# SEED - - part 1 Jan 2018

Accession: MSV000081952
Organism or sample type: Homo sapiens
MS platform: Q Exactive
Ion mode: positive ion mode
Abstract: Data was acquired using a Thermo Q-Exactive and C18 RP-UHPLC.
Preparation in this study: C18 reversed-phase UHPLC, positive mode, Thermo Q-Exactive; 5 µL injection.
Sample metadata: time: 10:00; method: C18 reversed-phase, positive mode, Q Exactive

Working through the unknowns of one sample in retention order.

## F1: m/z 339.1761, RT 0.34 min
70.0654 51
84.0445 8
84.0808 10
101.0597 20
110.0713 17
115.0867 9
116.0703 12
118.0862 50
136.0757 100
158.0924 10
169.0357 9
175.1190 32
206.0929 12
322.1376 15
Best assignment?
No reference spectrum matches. Ranked ion formulas (unconfirmed): C13H27N2O8+ 0.15. Small ions: 158.0924 C6H12N3O2+, 136.0757 C8H10NO+, 118.0862 C5H12NO2+, 116.0703 C5H10NO2+, 115.0867 C5H11N2O+, 110.0713 C5H8N3+, 101.0597 C5H9O2+, 84.0808 C5H10N+, 84.0445 C4H6NO+, 70.0654 C4H8N+.

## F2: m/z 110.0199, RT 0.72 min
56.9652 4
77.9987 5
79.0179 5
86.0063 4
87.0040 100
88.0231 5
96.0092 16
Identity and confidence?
Likely magnesium adduct ion: MgC2H4N3O+.

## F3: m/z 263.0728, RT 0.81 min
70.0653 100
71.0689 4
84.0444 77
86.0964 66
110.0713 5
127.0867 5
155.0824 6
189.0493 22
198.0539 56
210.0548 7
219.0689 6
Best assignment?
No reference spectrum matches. No formula scored well. Small ions: 110.0713 C5H8N3+.

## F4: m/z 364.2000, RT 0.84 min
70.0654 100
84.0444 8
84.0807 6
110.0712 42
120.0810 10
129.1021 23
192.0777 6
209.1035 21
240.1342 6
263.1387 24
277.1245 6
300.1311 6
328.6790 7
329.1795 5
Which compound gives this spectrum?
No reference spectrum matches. No formula scored well. Small ions: 129.1021 C6H13N2O+, 120.0810 C8H10N+, 110.0712 C5H8N3+, 84.0807 C5H10N+, 84.0444 C4H6NO+, 70.0654 C4H8N+.

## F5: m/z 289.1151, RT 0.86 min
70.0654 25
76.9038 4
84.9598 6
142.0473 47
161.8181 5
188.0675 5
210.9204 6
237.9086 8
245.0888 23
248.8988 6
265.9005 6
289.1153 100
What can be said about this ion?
Likely H-Thr-Phe-OH, CC(O)C(N)C(=O)NC(Cc1ccccc1)C(=O)O or a close isomer (C13H18N2O4, [M+Na]+). Class: Carboxylic acids and derivatives. This ion alone may not settle the call.
Assigned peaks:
289.1153 = precursor
245.0888 = C11H14N2NaO3+ loss of C2H4O
188.0675 = C9H11NNaO2+
142.0473 = C4H9NNaO3+
70.0654 = C4H8N+

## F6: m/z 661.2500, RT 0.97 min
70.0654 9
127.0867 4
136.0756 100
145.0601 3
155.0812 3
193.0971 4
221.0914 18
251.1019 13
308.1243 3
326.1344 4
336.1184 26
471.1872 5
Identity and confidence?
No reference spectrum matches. No formula scored well. Small ions: 136.0756 C8H10NO+, 70.0654 C4H8N+.

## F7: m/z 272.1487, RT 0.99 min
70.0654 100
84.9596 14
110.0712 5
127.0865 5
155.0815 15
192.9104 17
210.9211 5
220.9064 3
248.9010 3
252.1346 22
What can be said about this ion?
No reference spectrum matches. Ranked ion formulas (unconfirmed): C13H22NO5+ 0.09. Small ions: 70.0654 C4H8N+.

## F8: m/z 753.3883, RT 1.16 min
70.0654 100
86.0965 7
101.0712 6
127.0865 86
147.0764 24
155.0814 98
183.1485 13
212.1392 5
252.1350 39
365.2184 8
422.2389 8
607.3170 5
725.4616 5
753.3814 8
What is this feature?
Likely formula C32H52N10O11 ([M+H]+, ion C32H53N10O11+).
Assigned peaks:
753.3814 = precursor
252.1350 = C12H18N3O3+
212.1392 = C10H18N3O2+
183.1485 = C10H19N2O+
155.0814 = C7H11N2O2+
147.0764 = C5H11N2O3+
127.0865 = C6H11N2O+
101.0712 = C4H9N2O+
86.0965 = C5H12N+
70.0654 = C4H8N+
Possible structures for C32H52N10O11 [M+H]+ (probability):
CC(C)CC(NC(=O)C1CCCN1C(=O)C1CCCN1C(=O)CN)C(=O)NCC(=O)NCC(=O)NC(CCC(N)=O)C(=O)NC(CCC(N)=O)C(=O)O (in silico) 0.09
CCC(C)C(NC(=O)C1CCCN1C(=O)C1CCCN1C(=O)CN)C(=O)NCC(=O)NCC(=O)NC(CCC(N)=O)C(=O)NC(CCC(N)=O)C(=O)O (in silico) 0.06
not listed 0.85

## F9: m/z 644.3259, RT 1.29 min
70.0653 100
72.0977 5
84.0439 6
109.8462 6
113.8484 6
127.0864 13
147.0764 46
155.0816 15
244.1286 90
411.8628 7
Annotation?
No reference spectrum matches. No formula scored well. Small ions: 155.0816 C7H11N2O2+, 147.0764 C5H11N2O3+, 127.0864 C6H11N2O+, 84.0439 C4H6NO+, 70.0653 C4H8N+.

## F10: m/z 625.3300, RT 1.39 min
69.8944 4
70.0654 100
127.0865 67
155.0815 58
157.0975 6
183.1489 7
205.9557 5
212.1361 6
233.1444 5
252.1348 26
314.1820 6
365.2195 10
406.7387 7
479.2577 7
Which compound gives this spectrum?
Likely formula C27H44N8O9 ([M+H]+, ion C27H45N8O9+). Class: Polypeptides.
Assigned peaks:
479.2577 = C17H35N8O8+
252.1348 = C12H18N3O3+
212.1361 = C5H18N5O4+
205.9557 = C4NO9+
183.1489 = C10H19N2O+
157.0975 = C7H13N2O2+
155.0815 = C7H11N2O2+
127.0865 = C6H11N2O+
70.0654 = C4H8N+

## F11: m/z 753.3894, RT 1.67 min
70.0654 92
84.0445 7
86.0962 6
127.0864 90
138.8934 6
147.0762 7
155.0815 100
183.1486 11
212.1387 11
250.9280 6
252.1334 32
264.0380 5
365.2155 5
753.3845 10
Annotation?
Ion formula probably C32H53N10O11+.
Assigned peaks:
753.3845 = precursor
252.1334 = C12H18N3O3+
212.1387 = C10H18N3O2+
183.1486 = C10H19N2O+
155.0815 = C7H11N2O2+
147.0762 = C5H11N2O3+
127.0864 = C6H11N2O+
86.0962 = C5H12N+
84.0445 = C4H6NO+
70.0654 = C4H8N+

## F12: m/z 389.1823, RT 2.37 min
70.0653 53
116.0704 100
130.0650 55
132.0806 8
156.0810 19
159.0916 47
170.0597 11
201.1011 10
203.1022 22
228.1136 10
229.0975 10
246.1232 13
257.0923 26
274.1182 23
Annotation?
Likely NC(Cc1c[nH]c2ccccc12)C(=O)NC(CO)C(=O)N1CCCC1C(=O)O or a close isomer (C19H24N4O5, [M+H]+). Class: Carboxylic acids and derivatives.
Assigned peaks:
274.1182 = C14H16N3O3+
257.0923 = C14H13N2O3+
246.1232 = C13H16N3O2+
229.0975 = C13H13N2O2+
228.1136 = C13H14N3O+
203.1022 = C8H15N2O4+
201.1011 = C12H13N2O+
170.0597 = C11H8NO+
159.0916 = C10H11N2+
156.0810 = C11H10N+
132.0806 = C9H10N+
130.0650 = C9H8N+
116.0704 = C5H10NO2+
70.0653 = C4H8N+
Possible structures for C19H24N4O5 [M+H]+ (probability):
NC(Cc1c[nH]c2ccccc12)C(=O)NC(CO)C(=O)N1CCCC1C(=O)O 0.76
not listed 0.24

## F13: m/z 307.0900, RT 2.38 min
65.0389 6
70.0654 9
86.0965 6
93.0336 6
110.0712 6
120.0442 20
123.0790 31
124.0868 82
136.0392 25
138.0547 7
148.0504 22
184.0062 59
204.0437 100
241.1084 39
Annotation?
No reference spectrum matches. No formula scored well. Small ions: 124.0868 C6H10N3+, 110.0712 C5H8N3+, 93.0336 C6H5O+, 86.0965 C5H12N+, 70.0654 C4H8N+, 65.0389 C5H5+.

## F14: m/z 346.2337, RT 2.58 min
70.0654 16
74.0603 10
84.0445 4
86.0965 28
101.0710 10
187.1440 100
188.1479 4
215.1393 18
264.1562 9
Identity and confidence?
Tentatively Thr-Leu-Ile, CCC(C)C(NC(=O)C(CC(C)C)NC(=O)C(N)C(C)O)C(=O)O or a related isomer (C16H31N3O5, [M+H]+). Class: Polypeptides.
Assigned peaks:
264.1562 = C10H22N3O5+ loss of C6H10
215.1393 = C10H19N2O3+
187.1440 = C9H19N2O2+
101.0710 = C4H9N2O+
86.0965 = C5H12N+
84.0445 = C4H6NO+
74.0603 = C3H8NO+
70.0654 = C4H8N+
Possible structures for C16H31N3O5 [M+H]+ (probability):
Thr-Ile-Ile, CCC(C)C(NC(=O)C(NC(=O)C(N)C(C)O)C(C)CC)C(=O)O 0.13
Thr-Ile-Leu, CCC(C)C(NC(=O)C(N)C(C)O)C(=O)NC(CC(C)C)C(=O)O 0.07
Thr-Leu-Ile, CCC(C)C(NC(=O)C(CC(C)C)NC(=O)C(N)C(C)O)C(=O)O 0.05
not listed 0.75

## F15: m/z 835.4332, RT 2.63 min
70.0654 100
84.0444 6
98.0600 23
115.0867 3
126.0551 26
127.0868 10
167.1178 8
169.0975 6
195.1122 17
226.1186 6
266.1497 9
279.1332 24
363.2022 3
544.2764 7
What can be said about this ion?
Ion formula probably C40H60N8NaO10+. This ion alone may not settle the call.
Assigned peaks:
266.1497 = C13H20N3O3+
226.1186 = C10H16N3O3+
195.1122 = C10H15N2O2+
169.0975 = C8H13N2O2+
167.1178 = C9H15N2O+
127.0868 = C6H11N2O+
126.0551 = C6H8NO2+
98.0600 = C5H8NO+
84.0444 = C4H6NO+
70.0654 = C4H8N+

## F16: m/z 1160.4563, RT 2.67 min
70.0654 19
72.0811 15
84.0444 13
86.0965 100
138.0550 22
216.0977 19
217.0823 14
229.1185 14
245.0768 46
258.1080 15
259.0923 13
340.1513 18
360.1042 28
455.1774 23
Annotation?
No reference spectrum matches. No formula scored well. Small ions: 138.0550 C7H8NO2+, 86.0965 C5H12N+, 84.0444 C4H6NO+, 72.0811 C4H10N+, 70.0654 C4H8N+.

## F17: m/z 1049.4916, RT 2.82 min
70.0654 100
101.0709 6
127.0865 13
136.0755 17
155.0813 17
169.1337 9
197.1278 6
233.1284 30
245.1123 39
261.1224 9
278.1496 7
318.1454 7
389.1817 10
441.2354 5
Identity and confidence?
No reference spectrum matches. No formula scored well. Small ions: 169.1337 C9H17N2O+, 155.0813 C7H11N2O2+, 136.0755 C8H10NO+, 127.0865 C6H11N2O+, 101.0709 C4H9N2O+, 70.0654 C4H8N+.

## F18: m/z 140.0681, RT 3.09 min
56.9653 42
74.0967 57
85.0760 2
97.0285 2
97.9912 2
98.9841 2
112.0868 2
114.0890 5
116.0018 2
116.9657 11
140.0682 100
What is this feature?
Ion formula C5H11NNaO2+; adduct and structure open. This ion alone may not settle the call. Some main peaks are unassigned, so the spectrum may be mixed.

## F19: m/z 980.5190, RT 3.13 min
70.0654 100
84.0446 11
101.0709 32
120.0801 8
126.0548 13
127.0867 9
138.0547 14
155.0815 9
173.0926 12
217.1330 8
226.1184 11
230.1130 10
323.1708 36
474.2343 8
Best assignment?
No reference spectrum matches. No formula scored well. Small ions: 155.0815 C7H11N2O2+, 127.0867 C6H11N2O+, 126.0548 C6H8NO2+, 120.0801 C8H10N+, 101.0709 C4H9N2O+, 84.0446 C4H6NO+, 70.0654 C4H8N+.

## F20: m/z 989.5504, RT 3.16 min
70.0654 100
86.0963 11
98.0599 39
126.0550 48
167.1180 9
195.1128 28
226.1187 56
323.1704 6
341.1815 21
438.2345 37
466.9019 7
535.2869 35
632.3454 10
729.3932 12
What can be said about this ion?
Ion formula probably C50H73N10O11+.
Assigned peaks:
226.1187 = C10H16N3O3+
195.1128 = C10H15N2O2+
167.1180 = C9H15N2O+
126.0550 = C6H8NO2+
98.0599 = C5H8NO+
86.0963 = C5H12N+
70.0654 = C4H8N+

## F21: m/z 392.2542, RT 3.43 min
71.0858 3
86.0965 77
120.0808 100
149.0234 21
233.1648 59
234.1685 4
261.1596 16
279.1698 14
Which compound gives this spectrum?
Tentatively Leu-Phe-Ile, CCC(C)C(NC(=O)C(Cc1ccccc1)NC(=O)C(N)CC(C)C)C(=O)O or a related isomer (C21H33N3O4, [M+H]+).
Assigned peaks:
279.1698 = C15H23N2O3+
261.1596 = C15H21N2O2+
233.1648 = C14H21N2O+
149.0234 = C8H5O3+
120.0808 = C8H10N+
86.0965 = C5H12N+
Possible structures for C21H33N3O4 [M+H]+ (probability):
Ile-Phe-Ile, CCC(C)C(N)C(=O)NC(Cc1ccccc1)C(=O)NC(C(=O)O)C(C)CC 0.09
Leu-Phe-Ile, CCC(C)C(NC(=O)C(Cc1ccccc1)NC(=O)C(N)CC(C)C)C(=O)O 0.07
Leu-Phe-Leu, CC(C)CC(N)C(=O)NC(Cc1ccccc1)C(=O)NC(CC(C)C)C(=O)O 0.05
Ile-Phe-Leu, CCC(C)C(N)C(=O)NC(Cc1ccccc1)C(=O)NC(CC(C)C)C(=O)O 0.03
not listed 0.76

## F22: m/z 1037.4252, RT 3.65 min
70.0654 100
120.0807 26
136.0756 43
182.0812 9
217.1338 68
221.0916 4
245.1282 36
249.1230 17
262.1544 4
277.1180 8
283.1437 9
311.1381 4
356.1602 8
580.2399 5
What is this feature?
Ion formula probably C52H61N8O15+.
Assigned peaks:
283.1437 = C17H19N2O2+
277.1180 = C14H17N2O4+
249.1230 = C13H17N2O3+
245.1282 = C14H17N2O2+
217.1338 = C13H17N2O+
182.0812 = C9H12NO3+
136.0756 = C8H10NO+
120.0807 = C8H10N+
70.0654 = C4H8N+

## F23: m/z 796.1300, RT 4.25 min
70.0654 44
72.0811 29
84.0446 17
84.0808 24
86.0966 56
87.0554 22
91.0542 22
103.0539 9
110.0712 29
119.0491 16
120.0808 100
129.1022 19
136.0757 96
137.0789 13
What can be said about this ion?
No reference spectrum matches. No formula scored well. Small ions: 136.0757 C8H10NO+, 129.1022 C6H13N2O+, 120.0808 C8H10N+, 110.0712 C5H8N3+, 103.0539 C8H7+, 91.0542 C7H7+, 87.0554 C3H7N2O+, 86.0966 C5H12N+, 84.0808 C5H10N+, 84.0446 C4H6NO+, 72.0811 C4H10N+, 70.0654 C4H8N+.

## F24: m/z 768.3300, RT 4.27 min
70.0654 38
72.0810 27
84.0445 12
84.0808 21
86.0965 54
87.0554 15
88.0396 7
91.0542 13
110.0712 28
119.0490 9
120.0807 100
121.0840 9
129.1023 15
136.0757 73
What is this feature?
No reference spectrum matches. No formula scored well. Small ions: 136.0757 C8H10NO+, 129.1023 C6H13N2O+, 120.0807 C8H10N+, 110.0712 C5H8N3+, 91.0542 C7H7+, 88.0396 C3H6NO2+, 87.0554 C3H7N2O+, 86.0965 C5H12N+, 84.0808 C5H10N+, 84.0445 C4H6NO+, 72.0810 C4H10N+, 70.0654 C4H8N+.

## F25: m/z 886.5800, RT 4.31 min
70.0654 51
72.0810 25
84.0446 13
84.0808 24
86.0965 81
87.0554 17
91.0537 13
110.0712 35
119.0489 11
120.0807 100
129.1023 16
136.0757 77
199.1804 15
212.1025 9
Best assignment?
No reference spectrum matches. No formula scored well. Small ions: 136.0757 C8H10NO+, 129.1023 C6H13N2O+, 120.0807 C8H10N+, 110.0712 C5H8N3+, 91.0537 C7H7+, 87.0554 C3H7N2O+, 86.0965 C5H12N+, 84.0808 C5H10N+, 84.0446 C4H6NO+, 72.0810 C4H10N+, 70.0654 C4H8N+.

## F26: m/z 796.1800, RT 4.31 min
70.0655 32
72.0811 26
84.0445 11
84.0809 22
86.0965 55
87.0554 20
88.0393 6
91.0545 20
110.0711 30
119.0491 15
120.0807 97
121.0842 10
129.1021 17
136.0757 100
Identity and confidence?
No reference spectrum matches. No formula scored well. Small ions: 136.0757 C8H10NO+, 129.1021 C6H13N2O+, 120.0807 C8H10N+, 110.0711 C5H8N3+, 91.0545 C7H7+, 88.0393 C3H6NO2+, 87.0554 C3H7N2O+, 86.0965 C5H12N+, 84.0809 C5H10N+, 84.0445 C4H6NO+, 72.0811 C4H10N+, 70.0655 C4H8N+.

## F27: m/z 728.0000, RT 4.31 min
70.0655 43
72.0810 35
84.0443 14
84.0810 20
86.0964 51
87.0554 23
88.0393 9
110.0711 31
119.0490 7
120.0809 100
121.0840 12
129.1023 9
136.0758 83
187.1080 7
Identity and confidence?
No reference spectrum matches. No formula scored well. Small ions: 136.0758 C8H10NO+, 129.1023 C6H13N2O+, 120.0809 C8H10N+, 110.0711 C5H8N3+, 88.0393 C3H6NO2+, 87.0554 C3H7N2O+, 86.0964 C5H12N+, 84.0810 C5H10N+, 84.0443 C4H6NO+, 72.0810 C4H10N+, 70.0655 C4H8N+.

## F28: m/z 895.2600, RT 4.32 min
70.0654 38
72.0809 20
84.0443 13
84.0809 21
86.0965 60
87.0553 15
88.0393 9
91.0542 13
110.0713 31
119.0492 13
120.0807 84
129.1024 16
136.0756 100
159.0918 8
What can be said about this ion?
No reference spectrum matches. No formula scored well. Small ions: 159.0918 C10H11N2+, 136.0756 C8H10NO+, 129.1024 C6H13N2O+, 120.0807 C8H10N+, 110.0713 C5H8N3+, 91.0542 C7H7+, 88.0393 C3H6NO2+, 87.0553 C3H7N2O+, 86.0965 C5H12N+, 84.0809 C5H10N+, 84.0443 C4H6NO+, 72.0809 C4H10N+, 70.0654 C4H8N+.

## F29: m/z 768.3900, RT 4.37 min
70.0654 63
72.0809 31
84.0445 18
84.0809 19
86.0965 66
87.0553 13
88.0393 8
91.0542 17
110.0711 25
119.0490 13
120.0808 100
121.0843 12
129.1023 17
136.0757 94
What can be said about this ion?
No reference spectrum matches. No formula scored well. Small ions: 136.0757 C8H10NO+, 129.1023 C6H13N2O+, 120.0808 C8H10N+, 110.0711 C5H8N3+, 91.0542 C7H7+, 88.0393 C3H6NO2+, 87.0553 C3H7N2O+, 86.0965 C5H12N+, 84.0809 C5H10N+, 84.0445 C4H6NO+, 72.0809 C4H10N+, 70.0654 C4H8N+.
